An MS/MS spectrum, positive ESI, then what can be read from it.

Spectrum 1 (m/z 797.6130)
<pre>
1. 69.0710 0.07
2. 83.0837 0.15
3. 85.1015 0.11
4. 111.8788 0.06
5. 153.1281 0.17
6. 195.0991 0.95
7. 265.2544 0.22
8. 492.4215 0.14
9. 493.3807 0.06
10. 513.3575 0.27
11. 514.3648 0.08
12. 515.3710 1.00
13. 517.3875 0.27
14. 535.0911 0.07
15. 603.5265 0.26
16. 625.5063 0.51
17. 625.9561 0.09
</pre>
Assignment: Low-mass fragments fit 153.1281 C10H17O+, 85.1015 C6H13+. Retention 770 s.

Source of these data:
Sample origin: Penicillium atrosanguineum
Mass spectrometer: 6545 Q-TOF LC/MS
Preparation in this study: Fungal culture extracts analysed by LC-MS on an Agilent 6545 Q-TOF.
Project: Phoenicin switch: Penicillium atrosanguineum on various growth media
